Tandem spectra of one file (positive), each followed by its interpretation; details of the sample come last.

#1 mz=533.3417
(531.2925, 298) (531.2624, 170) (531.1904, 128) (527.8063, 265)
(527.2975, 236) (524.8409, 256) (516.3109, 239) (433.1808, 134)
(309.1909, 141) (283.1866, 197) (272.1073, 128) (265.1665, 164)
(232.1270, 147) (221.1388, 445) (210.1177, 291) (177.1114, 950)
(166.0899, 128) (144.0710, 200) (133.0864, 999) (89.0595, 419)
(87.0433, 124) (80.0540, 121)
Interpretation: By mass alone: 133.0864 C6H13O3+, 89.0595 C4H9O2+, 87.0433 C4H7O2+. Commonly read as 133.0864 (polyethylene glycol unit), 89.0595 (polyethylene glycol unit), though other structures fit. RT 210 s.

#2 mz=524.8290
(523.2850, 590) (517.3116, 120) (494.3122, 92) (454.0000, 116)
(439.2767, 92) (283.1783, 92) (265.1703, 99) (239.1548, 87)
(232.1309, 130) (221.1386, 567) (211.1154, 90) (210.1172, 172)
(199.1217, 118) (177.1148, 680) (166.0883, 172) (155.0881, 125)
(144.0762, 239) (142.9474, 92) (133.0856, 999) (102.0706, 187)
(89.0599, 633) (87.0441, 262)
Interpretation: By mass alone: 144.0762 C5H10N3O2+, 89.0599 C4H9O2+, 87.0441 C4H7O2+. Commonly read as 89.0599 (polyethylene glycol unit), though other structures fit. RT 210 s.

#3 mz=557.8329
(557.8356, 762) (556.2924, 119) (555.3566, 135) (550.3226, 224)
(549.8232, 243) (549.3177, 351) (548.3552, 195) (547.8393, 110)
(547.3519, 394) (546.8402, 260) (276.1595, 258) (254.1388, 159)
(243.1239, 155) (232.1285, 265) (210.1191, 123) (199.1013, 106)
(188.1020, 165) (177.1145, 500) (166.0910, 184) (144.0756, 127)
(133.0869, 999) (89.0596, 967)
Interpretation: By mass alone: 144.0756 C5H10N3O2+, 89.0596 C4H9O2+. Commonly read as 89.0596 (polyethylene glycol unit), though other structures fit. RT 211 s.

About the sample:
Organism: Homo sapiens
Acquired on: maXis impact HD
Study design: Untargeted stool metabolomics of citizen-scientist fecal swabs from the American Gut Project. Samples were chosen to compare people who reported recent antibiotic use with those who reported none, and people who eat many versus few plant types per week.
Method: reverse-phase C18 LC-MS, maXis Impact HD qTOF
Material: stool (fecal swab)
Extract: 90% ethanol-water
Dataset: American Gut Phase 1 - Metabolomics
